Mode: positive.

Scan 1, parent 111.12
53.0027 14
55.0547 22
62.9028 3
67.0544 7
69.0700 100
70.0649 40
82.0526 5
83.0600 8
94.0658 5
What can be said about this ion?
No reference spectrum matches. No confident formula. tR 592 s.

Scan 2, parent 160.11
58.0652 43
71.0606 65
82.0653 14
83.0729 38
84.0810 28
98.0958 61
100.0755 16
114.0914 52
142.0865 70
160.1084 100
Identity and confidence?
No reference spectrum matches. No confident formula. Small ions: 114.0914 C6H12NO+, 84.0810 C5H10N+, 82.0653 C5H8N+, 71.0606 C3H7N2+, 58.0652 C3H8N+. tR 601 s.

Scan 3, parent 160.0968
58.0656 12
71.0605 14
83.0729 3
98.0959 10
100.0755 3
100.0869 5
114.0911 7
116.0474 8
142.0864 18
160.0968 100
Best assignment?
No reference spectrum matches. No confident formula. Small ions: 142.0864 C7H12NO2+, 114.0911 C6H12NO+, 100.0869 C4H10N3+, 100.0755 C5H10NO+, 98.0959 C6H12N+. tR 602 s.

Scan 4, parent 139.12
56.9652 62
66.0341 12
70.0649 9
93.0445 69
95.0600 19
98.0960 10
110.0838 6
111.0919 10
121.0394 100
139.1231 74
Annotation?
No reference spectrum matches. No confident formula. tR 595 s.

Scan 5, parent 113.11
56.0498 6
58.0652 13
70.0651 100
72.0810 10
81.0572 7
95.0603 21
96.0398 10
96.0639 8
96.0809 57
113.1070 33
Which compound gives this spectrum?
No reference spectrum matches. No confident formula. tR 600 s.

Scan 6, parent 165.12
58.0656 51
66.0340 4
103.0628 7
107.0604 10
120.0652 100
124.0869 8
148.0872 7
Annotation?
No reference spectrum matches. No confident formula. tR 593 s.

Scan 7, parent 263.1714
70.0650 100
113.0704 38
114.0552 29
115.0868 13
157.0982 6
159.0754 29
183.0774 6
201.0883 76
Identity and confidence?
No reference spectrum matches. No confident formula. Small ions: 115.0868 C5H11N2O+, 114.0552 C5H8NO2+, 70.0650 C4H8N+. tR 589 s.

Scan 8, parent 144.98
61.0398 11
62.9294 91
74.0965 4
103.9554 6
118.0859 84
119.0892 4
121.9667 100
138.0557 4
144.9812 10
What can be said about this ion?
Reads as inorganic or metal-containing ion. A better scan would help confirm this. tR 601 s.

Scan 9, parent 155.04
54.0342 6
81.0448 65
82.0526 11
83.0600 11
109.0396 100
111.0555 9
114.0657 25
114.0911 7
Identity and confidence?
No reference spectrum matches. No confident formula. Small ions: 81.0448 C4H5N2+, 54.0342 C3H4N+. tR 591 s.

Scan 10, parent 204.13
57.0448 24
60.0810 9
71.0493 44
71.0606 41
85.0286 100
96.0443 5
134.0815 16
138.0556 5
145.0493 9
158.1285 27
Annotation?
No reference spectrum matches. No confident formula. tR 602 s.

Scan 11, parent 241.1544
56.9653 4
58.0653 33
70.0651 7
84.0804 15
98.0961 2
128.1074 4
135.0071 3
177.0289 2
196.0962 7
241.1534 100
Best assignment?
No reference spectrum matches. No confident formula. Small ions: 128.1074 C7H14NO+, 98.0961 C6H12N+, 84.0804 C5H10N+, 70.0651 C4H8N+, 58.0653 C3H8N+. tR 598 s.

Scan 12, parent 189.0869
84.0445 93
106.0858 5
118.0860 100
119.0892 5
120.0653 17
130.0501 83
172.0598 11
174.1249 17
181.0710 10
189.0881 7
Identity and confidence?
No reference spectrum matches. No confident formula. Small ions: 130.0501 C5H8NO3+, 120.0653 C4H10NO3+, 118.0860 C5H12NO2+, 84.0445 C4H6NO+. tR 591 s.

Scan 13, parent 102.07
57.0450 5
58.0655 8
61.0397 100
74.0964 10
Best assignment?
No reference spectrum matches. No confident formula. tR 593 s.

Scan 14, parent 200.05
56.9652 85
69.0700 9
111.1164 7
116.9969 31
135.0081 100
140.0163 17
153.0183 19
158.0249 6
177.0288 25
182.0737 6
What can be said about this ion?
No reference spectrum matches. No confident formula. Small ions: 69.0700 C5H9+. tR 601 s.

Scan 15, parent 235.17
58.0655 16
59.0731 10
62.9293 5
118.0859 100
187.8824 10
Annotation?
Possibly a dimer of the ion at 118.0859. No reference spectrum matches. No confident formula. Small ions: 58.0655 C3H8N+. tR 595 s.

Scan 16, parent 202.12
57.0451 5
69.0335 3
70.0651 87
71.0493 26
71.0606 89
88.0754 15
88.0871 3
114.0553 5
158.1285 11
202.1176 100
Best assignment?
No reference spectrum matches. No confident formula. Small ions: 158.1285 C7H16N3O+, 114.0553 C5H8NO2+, 88.0754 C4H10NO+, 71.0606 C3H7N2+, 71.0493 C4H7O+, 70.0651 C4H8N+, 57.0451 C2H5N2+. tR 590 s.

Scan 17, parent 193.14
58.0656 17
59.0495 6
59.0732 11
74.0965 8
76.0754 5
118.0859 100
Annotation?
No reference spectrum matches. No confident formula. Small ions: 118.0859 C5H12NO2+. tR 591 s.

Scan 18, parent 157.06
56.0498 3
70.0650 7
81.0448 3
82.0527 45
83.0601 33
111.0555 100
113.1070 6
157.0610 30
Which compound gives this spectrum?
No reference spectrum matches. No confident formula. Small ions: 111.0555 C5H7N2O+, 83.0601 C4H7N2+, 70.0650 C4H8N+. tR 597 s.

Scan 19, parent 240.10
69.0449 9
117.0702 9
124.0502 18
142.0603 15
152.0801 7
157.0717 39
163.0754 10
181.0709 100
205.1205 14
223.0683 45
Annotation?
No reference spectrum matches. No confident formula. Small ions: 117.0702 C9H9+, 69.0449 C3H5N2+. tR 590 s.

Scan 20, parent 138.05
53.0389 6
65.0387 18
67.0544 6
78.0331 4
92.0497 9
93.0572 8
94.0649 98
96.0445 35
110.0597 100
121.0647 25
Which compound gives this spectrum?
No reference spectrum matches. No confident formula. Small ions: 67.0544 C5H7+, 65.0387 C5H5+. tR 593 s.

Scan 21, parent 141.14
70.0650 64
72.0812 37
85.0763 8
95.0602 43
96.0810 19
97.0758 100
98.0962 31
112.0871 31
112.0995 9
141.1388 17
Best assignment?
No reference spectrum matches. No confident formula. Small ions: 98.0962 C6H12N+, 97.0758 C5H9N2+, 96.0810 C6H10N+, 85.0763 C4H9N2+, 72.0812 C4H10N+, 70.0650 C4H8N+. tR 599 s.

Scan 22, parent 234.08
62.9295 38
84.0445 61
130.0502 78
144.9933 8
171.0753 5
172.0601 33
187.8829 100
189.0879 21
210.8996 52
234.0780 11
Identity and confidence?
Reads as inorganic or metal-containing ion. A better scan would help confirm this. tR 589 s.

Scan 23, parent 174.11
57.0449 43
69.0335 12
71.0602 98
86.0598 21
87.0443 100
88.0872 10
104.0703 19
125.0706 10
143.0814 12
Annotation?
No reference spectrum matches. No confident formula. Small ions: 143.0814 C6H11N2O2+, 104.0703 C4H10NO2+. tR 599 s.

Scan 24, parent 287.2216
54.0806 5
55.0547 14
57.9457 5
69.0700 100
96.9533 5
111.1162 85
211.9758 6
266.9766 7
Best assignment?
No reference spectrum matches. No confident formula. Small ions: 69.0700 C5H9+, 55.0547 C4H7+. tR 596 s.

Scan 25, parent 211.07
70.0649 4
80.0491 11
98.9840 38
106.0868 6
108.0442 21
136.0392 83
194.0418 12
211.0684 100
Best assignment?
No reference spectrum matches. No confident formula. Small ions: 108.0442 C6H6NO+, 80.0491 C5H6N+, 70.0649 C4H8N+. tR 590 s.

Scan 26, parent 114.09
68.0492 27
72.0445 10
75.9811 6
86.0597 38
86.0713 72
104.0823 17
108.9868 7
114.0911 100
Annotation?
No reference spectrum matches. No confident formula. Small ions: 86.0713 C3H8N3+, 86.0597 C4H8NO+, 72.0445 C3H6NO+, 68.0492 C4H6N+. tR 597 s.

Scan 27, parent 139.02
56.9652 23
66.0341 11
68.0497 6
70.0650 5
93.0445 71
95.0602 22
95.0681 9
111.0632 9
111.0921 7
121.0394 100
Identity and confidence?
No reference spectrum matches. No confident formula. Small ions: 93.0445 C5H5N2+, 66.0341 C4H4N+. tR 599 s.

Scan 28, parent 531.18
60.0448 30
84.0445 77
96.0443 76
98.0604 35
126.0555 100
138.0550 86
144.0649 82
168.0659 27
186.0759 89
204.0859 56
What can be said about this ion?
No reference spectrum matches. No confident formula. Small ions: 168.0659 C8H10NO3+, 138.0550 C7H8NO2+, 98.0604 C5H8NO+, 96.0443 C5H6NO+, 84.0445 C4H6NO+, 60.0448 C2H6NO+. tR 602 s.

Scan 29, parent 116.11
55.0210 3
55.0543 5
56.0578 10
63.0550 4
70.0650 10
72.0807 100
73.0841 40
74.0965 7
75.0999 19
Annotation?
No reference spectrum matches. No confident formula. tR 605 s.

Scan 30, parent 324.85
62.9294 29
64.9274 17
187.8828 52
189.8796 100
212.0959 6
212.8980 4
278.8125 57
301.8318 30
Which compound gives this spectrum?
Reads as inorganic or metal-containing ion. tR 601 s.

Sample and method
Sample origin: Homo sapiens
Instrument: Q Exactive
Sample metadata: extract: chloroform/methanol/water (1:3:1); smoking: NonSmoker; method: pHILIC, Q Exactive, positive mode MS/MS; material: urine; clinical group: resistant hypertension patients
Project: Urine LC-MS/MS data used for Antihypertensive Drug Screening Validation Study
